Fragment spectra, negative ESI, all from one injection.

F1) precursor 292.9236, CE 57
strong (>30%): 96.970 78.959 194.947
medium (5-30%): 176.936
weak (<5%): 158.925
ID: Likely inorganic or metal-containing ion. Retention time: 557 s.

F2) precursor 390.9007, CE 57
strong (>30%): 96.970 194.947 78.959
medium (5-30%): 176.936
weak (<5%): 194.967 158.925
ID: Likely inorganic or metal-containing ion. Retention time: 557 s.

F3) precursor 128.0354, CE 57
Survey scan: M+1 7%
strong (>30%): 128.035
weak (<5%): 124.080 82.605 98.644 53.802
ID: Composition C5H6NO3-; not identified further. A better scan would help confirm this. Retention time: 557 s.

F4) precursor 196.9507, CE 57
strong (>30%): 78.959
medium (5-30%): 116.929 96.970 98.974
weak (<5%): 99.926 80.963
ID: Likely inorganic or metal-containing ion. The spectrum may be mixed. Retention time: 559 s.

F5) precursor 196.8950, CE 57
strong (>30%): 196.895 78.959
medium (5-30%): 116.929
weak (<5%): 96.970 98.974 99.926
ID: Likely inorganic or metal-containing ion. Retention time: 560 s.

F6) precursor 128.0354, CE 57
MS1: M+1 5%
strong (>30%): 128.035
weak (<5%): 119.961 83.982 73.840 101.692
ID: Composition C5H6NO3-; not identified further. A better scan would help confirm this. Retention time: 562 s.

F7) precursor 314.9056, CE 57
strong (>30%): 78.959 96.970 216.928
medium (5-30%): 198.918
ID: Likely inorganic or metal-containing ion. Retention time: 563 s.

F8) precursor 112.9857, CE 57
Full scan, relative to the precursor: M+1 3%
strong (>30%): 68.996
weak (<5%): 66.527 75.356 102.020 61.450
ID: Likely Trifluoroacetic acid, O=C(O)C(F)(F)F (C2HF3O2, [M-H]-). A better scan would help confirm this. Retention time: 563 s.
Candidates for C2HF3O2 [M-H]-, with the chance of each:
Trifluoroacetic acid, O=C(O)C(F)(F)F, p=0.71
other, p=0.29
Assigned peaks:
68.996 CF3- (loss of CO2)

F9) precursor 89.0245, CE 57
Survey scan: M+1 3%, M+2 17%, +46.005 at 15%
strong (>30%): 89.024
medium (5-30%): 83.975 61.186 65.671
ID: Ion formula probably C3H5O3-. A better scan would help confirm this. Retention time: 564 s.

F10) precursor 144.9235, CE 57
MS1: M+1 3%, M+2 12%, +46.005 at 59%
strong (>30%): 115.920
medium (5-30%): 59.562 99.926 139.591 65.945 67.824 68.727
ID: Likely inorganic or metal-containing ion. A better scan would help confirm this. Retention time: 565 s.

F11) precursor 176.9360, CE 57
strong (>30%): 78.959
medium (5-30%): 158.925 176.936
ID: Likely inorganic or metal-containing ion. A better scan would help confirm this. Retention time: 566 s.

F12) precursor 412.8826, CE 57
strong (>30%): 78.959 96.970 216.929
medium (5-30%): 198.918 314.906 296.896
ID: Likely inorganic or metal-containing ion. Retention time: 569 s.

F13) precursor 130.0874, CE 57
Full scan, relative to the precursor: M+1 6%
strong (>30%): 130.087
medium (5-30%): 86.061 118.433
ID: C6H12NO2-; most likely C6H13NO2 as [M-H]-. No structure assigned. A better scan would help confirm this. Retention time: 570 s.
Assigned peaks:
86.061 C4H8NO- (loss of C2H4O)
130.087 C6H12NO2- precursor

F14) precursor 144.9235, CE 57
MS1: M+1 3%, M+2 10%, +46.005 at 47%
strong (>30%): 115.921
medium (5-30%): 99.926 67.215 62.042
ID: Likely inorganic or metal-containing ion. Retention time: 570 s.

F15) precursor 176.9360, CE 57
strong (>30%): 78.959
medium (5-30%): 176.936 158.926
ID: Likely inorganic or metal-containing ion. A better scan would help confirm this. Retention time: 571 s.

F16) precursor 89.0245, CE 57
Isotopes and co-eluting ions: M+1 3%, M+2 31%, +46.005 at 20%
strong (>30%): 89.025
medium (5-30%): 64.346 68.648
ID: Ion formula probably C3H5O3-. A better scan would help confirm this. Retention time: 571 s.

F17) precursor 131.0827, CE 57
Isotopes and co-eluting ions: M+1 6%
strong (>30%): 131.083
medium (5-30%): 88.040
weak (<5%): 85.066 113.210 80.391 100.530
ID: C5H11N2O2-; most likely C5H12N2O2 as [M-H]-. No structure assigned. Retention time: 574 s.

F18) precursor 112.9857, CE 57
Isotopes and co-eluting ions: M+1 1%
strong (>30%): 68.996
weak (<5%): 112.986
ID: C2F3O2-; most likely C2HF3O2 as [M-H]-. No structure assigned. A better scan would help confirm this. Retention time: 575 s.
Candidates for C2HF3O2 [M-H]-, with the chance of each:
Trifluoroacetic acid, O=C(O)C(F)(F)F, p=0.34
difluoromethyl carbonofluoridate, O=C(F)OC(F)F, p=0.20
2,2-difluoro-2-hydroxyacetyl fluoride, O=C(F)C(O)(F)F, p=0.04
other, p=0.42
Assigned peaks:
68.996 CF3- (loss of CO2)
112.986 C2F3O2- precursor

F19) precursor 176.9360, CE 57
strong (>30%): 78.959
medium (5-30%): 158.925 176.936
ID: Likely inorganic or metal-containing ion. A better scan would help confirm this. Retention time: 576 s.

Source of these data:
Organism listed for the study: Eggerthella lenta
Acquired on: Thermo Q Exactive HF hybrid Orbitrap
Sample: strain: 2243; arg group: HR; chromatography: HILIC; ACQUITY UPLC BEH Amide (150 x 2.1mm,1.7um); material: Bacterial culture supernatant; time point: TP4; sample: HR_2243_TP4i_2
Study: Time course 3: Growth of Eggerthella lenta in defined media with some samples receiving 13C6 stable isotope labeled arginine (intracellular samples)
